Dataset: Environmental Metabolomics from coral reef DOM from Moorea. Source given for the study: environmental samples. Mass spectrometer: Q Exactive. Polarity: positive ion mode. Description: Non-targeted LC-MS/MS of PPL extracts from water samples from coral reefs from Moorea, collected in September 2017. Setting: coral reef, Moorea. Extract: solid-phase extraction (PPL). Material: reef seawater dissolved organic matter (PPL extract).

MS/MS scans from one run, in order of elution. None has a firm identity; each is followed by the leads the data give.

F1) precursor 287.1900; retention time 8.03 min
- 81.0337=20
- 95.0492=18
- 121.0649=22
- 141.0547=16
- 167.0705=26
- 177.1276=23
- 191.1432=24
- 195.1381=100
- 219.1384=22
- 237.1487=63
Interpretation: Small ions: 95.0492 C6H7O+, 81.0337 C5H5O+.

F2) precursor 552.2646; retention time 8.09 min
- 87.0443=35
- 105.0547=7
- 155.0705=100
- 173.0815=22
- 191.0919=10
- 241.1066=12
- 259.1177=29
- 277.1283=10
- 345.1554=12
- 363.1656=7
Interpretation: [M+NH4]+ of C24H38O13, probably CC(O)CC(=O)OC(C)CC(=O)OC(C)CC(=O)OC(C)CC(=O)OC(C)CC(=O)OC(C)CC(=O)O. Likely class: Carboxylic acids and derivatives.
Structure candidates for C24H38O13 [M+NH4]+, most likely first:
- CC(O)CC(=O)OC(C)CC(=O)OC(C)CC(=O)OC(C)CC(=O)OC(C)CC(=O)OC(C)CC(=O)O 75%
- something else 25%
Annotated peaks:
- 87.0443 = C4H7O2+
- 105.0547 = C4H9O3+
- 155.0705 = C8H11O3+
- 173.0815 = C8H13O4+
- 191.0919 = C8H15O5+
- 241.1066 = C12H17O5+
- 259.1177 = C12H19O6+
- 277.1283 = C12H21O7+
- 345.1554 = C16H25O8+
- 363.1656 = C16H27O9+

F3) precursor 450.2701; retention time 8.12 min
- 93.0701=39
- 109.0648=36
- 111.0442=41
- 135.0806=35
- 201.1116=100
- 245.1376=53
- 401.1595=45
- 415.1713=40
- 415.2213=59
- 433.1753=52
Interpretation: Tentative composition C21H40NO9+. A better scan would help confirm this.
Annotated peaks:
- 93.0701 = C7H9+
- 109.0648 = C7H9O+
- 111.0442 = C6H7O2+
- 135.0806 = C9H11O+
- 201.1116 = C10H17O4+

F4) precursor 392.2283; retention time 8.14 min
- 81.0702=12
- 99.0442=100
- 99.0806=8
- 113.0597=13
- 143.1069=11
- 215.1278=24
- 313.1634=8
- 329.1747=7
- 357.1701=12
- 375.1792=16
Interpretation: Tentative composition C18H34NO8+.
Annotated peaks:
- 81.0702 = C6H9+
- 99.0442 = C5H7O2+
- 99.0806 = C6H11O+
- 113.0597 = C6H9O2+
- 143.1069 = C8H15O2+
- 215.1278 = C11H19O4+

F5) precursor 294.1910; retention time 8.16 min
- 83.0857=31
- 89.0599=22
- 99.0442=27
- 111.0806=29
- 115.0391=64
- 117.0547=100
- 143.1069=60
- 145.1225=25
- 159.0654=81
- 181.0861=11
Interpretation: Likely formula C13H24O6 ([M+NH4]+, ion C13H28NO6+).
Annotated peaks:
- 83.0857 = C6H11+
- 89.0599 = C4H9O2+
- 99.0442 = C5H7O2+
- 111.0806 = C7H11O+
- 115.0391 = C5H7O3+
- 117.0547 = C5H9O3+
- 143.1069 = C8H15O2+
- 145.1225 = C8H17O2+
- 159.0654 = C7H11O4+
- 181.0861 = C10H13O3+

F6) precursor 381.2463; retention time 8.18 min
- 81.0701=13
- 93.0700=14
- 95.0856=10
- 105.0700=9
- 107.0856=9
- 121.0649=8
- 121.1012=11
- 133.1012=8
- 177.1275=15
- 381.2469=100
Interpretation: Ranked ion formulas (unconfirmed): C22H37O3S+ (100% of fragment height). If C22H37O3S+: assigned ions: 177.1275 C12H17O+, 133.1012 C10H13+, 121.1012 C9H13+, 121.0649 C8H9O+, 107.0856 C8H11+, 105.0700 C8H9+, 95.0856 C7H11+, 93.0700 C7H9+, 81.0701 C6H9+.

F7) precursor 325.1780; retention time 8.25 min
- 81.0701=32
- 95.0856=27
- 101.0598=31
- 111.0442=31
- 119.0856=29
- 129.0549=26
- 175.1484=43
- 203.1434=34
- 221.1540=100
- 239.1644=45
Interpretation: Tentative composition C14H30O6P+. This ion alone may not settle the call.
Annotated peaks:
- 81.0701 = C6H9+
- 95.0856 = C7H11+
- 101.0598 = C5H9O2+
- 111.0442 = C6H7O2+
- 119.0856 = C9H11+
- 129.0549 = C6H9O3+
- 175.1484 = C13H19+
- 221.1540 = C14H21O2+
- 239.1644 = C14H23O3+ (loss of H7O3P)

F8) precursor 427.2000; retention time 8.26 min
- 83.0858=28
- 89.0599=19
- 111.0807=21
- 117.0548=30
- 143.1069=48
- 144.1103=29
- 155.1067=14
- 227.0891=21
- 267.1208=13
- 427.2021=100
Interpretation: Small ions: 155.1067 C9H15O2+, 143.1069 C8H15O2+, 117.0548 C5H9O3+, 111.0807 C7H11O+, 89.0599 C4H9O2+, 83.0858 C6H11+.

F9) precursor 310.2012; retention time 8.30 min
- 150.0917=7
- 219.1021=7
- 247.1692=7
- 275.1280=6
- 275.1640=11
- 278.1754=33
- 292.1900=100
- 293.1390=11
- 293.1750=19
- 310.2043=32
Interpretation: Ion formula C17H28NO4+; adduct and structure open.

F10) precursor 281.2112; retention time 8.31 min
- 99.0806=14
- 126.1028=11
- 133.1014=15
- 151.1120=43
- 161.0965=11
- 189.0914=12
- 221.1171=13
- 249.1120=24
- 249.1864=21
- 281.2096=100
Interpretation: Small ions: 151.1120 C10H15O+, 133.1014 C10H13+, 99.0806 C6H11O+.

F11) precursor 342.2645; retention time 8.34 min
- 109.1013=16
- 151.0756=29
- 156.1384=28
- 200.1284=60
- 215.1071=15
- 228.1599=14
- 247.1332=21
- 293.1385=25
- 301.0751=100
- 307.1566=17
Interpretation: Tentative composition C19H36NO4+. A better scan would help confirm this.
Annotated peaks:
- 109.1013 = C8H13+
- 151.0756 = C9H11O2+
- 156.1384 = C9H18NO+
- 200.1284 = C10H18NO3+
- 228.1599 = C12H22NO3+

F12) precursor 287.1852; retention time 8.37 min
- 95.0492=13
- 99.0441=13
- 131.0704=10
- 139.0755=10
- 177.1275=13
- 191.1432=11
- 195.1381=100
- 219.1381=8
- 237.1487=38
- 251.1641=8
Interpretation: Tentative composition C15H27O5+.
Annotated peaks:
- 95.0492 = C6H7O+
- 99.0441 = C5H7O2+
- 131.0704 = C6H11O3+
- 139.0755 = C8H11O2+
- 177.1275 = C12H17O+
- 191.1432 = C13H19O+ (loss of C2H8O4)
- 195.1381 = C12H19O2+ (loss of C3H8O3)
- 219.1381 = C14H19O2+ (loss of CH8O3)
- 237.1487 = C14H21O3+ (loss of CH6O2)
- 251.1641 = C15H23O3+ (loss of 2 H2O)

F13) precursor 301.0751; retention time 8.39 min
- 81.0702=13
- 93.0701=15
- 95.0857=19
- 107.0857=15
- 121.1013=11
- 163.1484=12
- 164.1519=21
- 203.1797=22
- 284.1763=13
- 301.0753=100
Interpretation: Tentative composition C18H15NaOP+. This ion alone may not settle the call.

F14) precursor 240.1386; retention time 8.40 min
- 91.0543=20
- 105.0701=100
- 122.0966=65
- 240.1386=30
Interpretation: [M+H]+ of C16H17NO, probably 2-phenyl-N-(2-phenylethyl)acetamide, O=C(Cc1ccccc1)NCCc1ccccc1. Likely class: Benzene and substituted derivatives.
Structure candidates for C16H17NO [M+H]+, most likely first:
- 2-phenyl-N-(2-phenylethyl)acetamide, O=C(Cc1ccccc1)NCCc1ccccc1 72%
- something else 28%
Annotated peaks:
- 91.0543 = C7H7+ benzyl/tropylium
- 105.0701 = C8H9+
- 122.0966 = C8H12N+
- 240.1386 = precursor

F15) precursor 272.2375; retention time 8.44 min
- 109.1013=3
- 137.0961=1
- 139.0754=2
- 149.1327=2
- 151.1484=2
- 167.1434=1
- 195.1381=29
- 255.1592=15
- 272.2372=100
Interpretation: Small ions: 151.1484 C11H19+, 149.1327 C11H17+, 109.1013 C8H13+.

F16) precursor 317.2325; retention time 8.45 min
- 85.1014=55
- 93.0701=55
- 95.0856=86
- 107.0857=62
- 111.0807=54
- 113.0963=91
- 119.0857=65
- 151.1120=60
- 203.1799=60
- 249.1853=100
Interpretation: Likely formula C17H32O5 ([M+H]+, ion C17H33O5+).
Annotated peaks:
- 85.1014 = C6H13+
- 93.0701 = C7H9+
- 95.0856 = C7H11+
- 107.0857 = C8H11+
- 111.0807 = C7H11O+
- 113.0963 = C7H13O+
- 119.0857 = C9H11+
- 151.1120 = C10H15O+
- 203.1799 = C15H23+
- 249.1853 = C16H25O2+ (loss of CH8O3)

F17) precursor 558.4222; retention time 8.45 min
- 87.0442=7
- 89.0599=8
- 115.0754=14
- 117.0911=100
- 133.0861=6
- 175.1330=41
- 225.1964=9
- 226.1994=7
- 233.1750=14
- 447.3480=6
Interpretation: Tentatively PPG (9), CC(O)COC(C)COC(C)COC(C)COC(C)COC(C)COC(C)COC(C)COC(C)CO (C27H56O10, [M+NH4]+). Likely class: Organooxygen compounds.
Structure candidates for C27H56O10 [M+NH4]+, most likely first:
- PPG (9), CC(O)COC(C)COC(C)COC(C)COC(C)COC(C)COC(C)COC(C)COC(C)CO 65%
- something else 35%
Annotated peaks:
- 87.0442 = C4H7O2+
- 89.0599 = C4H9O2+
- 115.0754 = C6H11O2+
- 117.0911 = C6H13O2+
- 133.0861 = C6H13O3+
- 175.1330 = C9H19O3+
- 233.1750 = C12H25O4+

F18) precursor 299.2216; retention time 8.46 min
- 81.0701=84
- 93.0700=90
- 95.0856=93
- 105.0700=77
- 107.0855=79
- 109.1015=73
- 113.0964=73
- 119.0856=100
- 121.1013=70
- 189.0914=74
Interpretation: Tentative composition C17H31O4+.
Annotated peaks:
- 81.0701 = C6H9+
- 93.0700 = C7H9+
- 95.0856 = C7H11+
- 105.0700 = C8H9+
- 107.0855 = C8H11+
- 109.1015 = C8H13+
- 113.0964 = C7H13O+
- 119.0856 = C9H11+
- 121.1013 = C9H13+

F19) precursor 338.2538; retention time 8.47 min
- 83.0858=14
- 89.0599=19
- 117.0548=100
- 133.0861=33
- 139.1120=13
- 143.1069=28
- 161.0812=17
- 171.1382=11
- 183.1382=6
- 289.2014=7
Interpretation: Likely formula C16H32O6 ([M+NH4]+, ion C16H36NO6+).
Annotated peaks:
- 83.0858 = C6H11+
- 89.0599 = C4H9O2+
- 117.0548 = C5H9O3+
- 133.0861 = C6H13O3+
- 139.1120 = C9H15O+
- 143.1069 = C8H15O2+
- 161.0812 = C7H13O4+
- 171.1382 = C10H19O2+
- 183.1382 = C11H19O2+
- 289.2014 = C15H29O5+ (loss of CH7NO)

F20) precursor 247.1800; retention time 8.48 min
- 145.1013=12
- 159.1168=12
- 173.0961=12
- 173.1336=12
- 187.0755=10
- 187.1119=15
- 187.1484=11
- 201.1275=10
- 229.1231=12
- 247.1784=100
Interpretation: Small ions: 159.1168 C12H15+, 145.1013 C11H13+.

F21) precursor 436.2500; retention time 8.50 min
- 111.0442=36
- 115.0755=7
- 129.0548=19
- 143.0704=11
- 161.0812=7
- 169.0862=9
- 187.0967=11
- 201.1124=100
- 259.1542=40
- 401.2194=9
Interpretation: Small ions: 169.0862 C9H13O3+, 161.0812 C7H13O4+, 143.0704 C7H11O3+, 129.0548 C6H9O3+, 115.0755 C6H11O2+, 111.0442 C6H7O2+.

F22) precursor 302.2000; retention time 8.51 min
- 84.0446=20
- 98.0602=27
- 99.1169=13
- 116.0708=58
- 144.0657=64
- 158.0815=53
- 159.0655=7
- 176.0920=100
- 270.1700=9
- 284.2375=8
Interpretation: Small ions: 99.1169 C7H15+, 98.0602 C5H8NO+, 84.0446 C4H6NO+.

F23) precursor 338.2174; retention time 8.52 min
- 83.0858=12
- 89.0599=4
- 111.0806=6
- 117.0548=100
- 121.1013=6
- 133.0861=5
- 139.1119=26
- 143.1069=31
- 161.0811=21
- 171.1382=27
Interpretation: Likely formula C15H28O7 ([M+NH4]+, ion C15H32NO7+).
Annotated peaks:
- 83.0858 = C6H11+
- 89.0599 = C4H9O2+
- 111.0806 = C7H11O+
- 117.0548 = C5H9O3+
- 121.1013 = C9H13+
- 133.0861 = C6H13O3+
- 139.1119 = C9H15O+
- 143.1069 = C8H15O2+
- 161.0811 = C7H13O4+
- 171.1382 = C10H19O2+

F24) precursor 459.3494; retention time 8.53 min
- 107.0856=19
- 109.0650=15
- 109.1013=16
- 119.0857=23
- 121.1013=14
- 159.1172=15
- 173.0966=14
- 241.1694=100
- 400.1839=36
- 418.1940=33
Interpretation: Small ions: 159.1172 C12H15+, 121.1013 C9H13+, 119.0857 C9H11+, 109.1013 C8H13+, 109.0650 C7H9O+, 107.0856 C8H11+.

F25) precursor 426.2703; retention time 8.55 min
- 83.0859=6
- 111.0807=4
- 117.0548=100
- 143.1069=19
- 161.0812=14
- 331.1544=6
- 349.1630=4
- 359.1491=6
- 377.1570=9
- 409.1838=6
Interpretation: Likely formula C19H36O9 ([M+NH4]+, ion C19H40NO9+).
Annotated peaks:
- 83.0859 = C6H11+
- 111.0807 = C7H11O+
- 117.0548 = C5H9O3+
- 143.1069 = C8H15O2+
- 161.0812 = C7H13O4+

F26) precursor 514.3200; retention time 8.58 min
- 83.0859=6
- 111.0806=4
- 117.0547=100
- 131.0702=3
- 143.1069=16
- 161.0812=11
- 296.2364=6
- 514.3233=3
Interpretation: Ranked ion formulas (unconfirmed): C27H48NO6S+ (85% of fragment height). The first would be C27H47NO6S as [M+H]+. If C27H48NO6S+: peaks explained: 161.0812 C7H13O4+, 143.1069 C8H15O2+, 117.0547 C5H9O3+, 83.0859 C6H11+.

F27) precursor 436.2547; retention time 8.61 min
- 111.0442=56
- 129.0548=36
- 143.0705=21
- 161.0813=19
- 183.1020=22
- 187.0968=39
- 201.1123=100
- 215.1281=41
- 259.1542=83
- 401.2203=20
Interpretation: [M+NH4]+ of C20H34O9; probably (AA-BD)2 linear, O=C(O)CCCCC(=O)OCCCCOC(=O)CCCCC(=O)OCCCCO or a near isomer.
Annotated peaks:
- 111.0442 = C6H7O2+
- 129.0548 = C6H9O3+
- 143.0705 = C7H11O3+
- 161.0813 = C7H13O4+
- 183.1020 = C10H15O3+
- 187.0968 = C9H15O4+
- 201.1123 = C10H17O4+
- 215.1281 = C11H19O4+
- 259.1542 = C13H23O5+

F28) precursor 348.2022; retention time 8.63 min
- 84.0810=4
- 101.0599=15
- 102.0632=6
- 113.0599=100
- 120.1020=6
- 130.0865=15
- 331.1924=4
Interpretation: Tentatively Tetraethylene glycol dimethacrylate, C=C(C)C(=O)OCCOCCOCCOCCOC(=O)C(=C)C (C16H26O7, [M+NH4]+).
Structure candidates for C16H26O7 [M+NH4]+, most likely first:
- Tetraethylene glycol dimethacrylate, C=C(C)C(=O)OCCOCCOCCOCCOC(=O)C(=C)C 61%
- something else 39%
Annotated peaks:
- 101.0599 = C5H9O2+
- 113.0599 = C6H9O2+

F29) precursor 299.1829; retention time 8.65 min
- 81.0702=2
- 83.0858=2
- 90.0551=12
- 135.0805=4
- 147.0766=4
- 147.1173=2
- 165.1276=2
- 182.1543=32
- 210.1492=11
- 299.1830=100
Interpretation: Ion formula C14H28NaO5+; adduct and structure open. This ion alone may not settle the call.

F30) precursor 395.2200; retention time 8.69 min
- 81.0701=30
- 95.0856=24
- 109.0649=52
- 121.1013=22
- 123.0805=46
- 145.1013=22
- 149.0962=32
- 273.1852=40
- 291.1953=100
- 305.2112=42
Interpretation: Small ions: 149.0962 C10H13O+, 145.1013 C11H13+, 123.0805 C8H11O+, 121.1013 C9H13+, 109.0649 C7H9O+, 95.0856 C7H11+, 81.0701 C6H9+.
